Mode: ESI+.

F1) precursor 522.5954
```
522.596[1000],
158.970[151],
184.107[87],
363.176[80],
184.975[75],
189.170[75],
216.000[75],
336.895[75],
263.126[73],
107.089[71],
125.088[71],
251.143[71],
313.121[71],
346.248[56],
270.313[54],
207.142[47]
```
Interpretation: Best ion formula, uncertain: C36H76N+. A better scan would help confirm this. RT = 8.7 min

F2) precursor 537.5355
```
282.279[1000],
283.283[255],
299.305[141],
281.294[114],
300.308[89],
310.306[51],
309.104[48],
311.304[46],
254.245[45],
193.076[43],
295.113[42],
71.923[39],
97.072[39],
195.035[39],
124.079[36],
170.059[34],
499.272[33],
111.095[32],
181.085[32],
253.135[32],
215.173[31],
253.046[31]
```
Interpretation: Best ion formula, uncertain: C34H69N2O2+. A better scan would help confirm this. RT = 8.8 min.
Structure candidates for C34H68N2O2 [M+H]+, most likely first: N-[2-(hexadecanoylamino)ethyl]hexadecanamide, CCCCCCCCCCCCCCCC(=O)NCCNC(=O)CCCCCCCCCCCCCCC, p=0.25 | 2-hexyl-N-[2-(2-hexyldecanoylamino)ethyl]decanamide, CCCCCCCCC(CCCCCC)C(=O)NCCNC(=O)C(CCCCCC)CCCCCCCC, p=0.03 | not listed, p=0.72
Peak assignments: 311.304 C19H39N2O+ | 299.305 C18H39N2O+ | 282.279 C18H36NO+ | 281.294 C18H37N2+

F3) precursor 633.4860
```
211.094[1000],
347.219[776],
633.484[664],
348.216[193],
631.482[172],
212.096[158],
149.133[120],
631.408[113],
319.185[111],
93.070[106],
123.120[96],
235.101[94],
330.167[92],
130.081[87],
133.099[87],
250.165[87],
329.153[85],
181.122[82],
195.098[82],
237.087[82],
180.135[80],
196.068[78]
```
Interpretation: Low-mass fragments fit 149.133 C11H17+, 93.070 C7H9+. RT = 8.8 min

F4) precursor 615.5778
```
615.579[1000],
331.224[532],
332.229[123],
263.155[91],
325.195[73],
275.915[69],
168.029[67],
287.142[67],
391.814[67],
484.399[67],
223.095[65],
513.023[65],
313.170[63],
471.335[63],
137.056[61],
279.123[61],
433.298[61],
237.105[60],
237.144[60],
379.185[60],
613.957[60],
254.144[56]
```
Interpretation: Best ion formula, uncertain: C38H76N2NaO2+. Another ion of the same compound would help confirm this. RT = 9.0 min

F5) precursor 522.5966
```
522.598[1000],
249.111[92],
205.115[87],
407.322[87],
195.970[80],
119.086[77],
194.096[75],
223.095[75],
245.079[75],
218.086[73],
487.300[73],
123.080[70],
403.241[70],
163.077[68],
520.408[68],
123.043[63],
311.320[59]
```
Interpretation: Best ion formula, uncertain: C36H76N+. A better scan would help confirm this. RT = 9.1 min

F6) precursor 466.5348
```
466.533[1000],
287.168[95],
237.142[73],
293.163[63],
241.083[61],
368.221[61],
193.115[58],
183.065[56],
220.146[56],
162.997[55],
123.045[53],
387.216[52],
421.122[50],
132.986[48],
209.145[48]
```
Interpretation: Best ion formula, uncertain: C32H68N+. A better scan would help confirm this. RT = 9.4 min

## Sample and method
Sample origin: Homo sapiens
MS platform: maXis
Study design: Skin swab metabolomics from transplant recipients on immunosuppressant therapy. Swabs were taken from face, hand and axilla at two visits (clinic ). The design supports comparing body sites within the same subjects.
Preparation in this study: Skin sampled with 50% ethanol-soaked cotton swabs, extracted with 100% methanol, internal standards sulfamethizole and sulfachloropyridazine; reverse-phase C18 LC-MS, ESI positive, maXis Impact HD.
Run details: clinical group: transplant recipients, chronic illness; material: axilla skin swab; side: Right; time: clinic visit; extract: methanol 100%; method: reverse phase C18, ESI positive, maXis Impact HD; treatment: immunosuppressant therapy after organ transplant
Data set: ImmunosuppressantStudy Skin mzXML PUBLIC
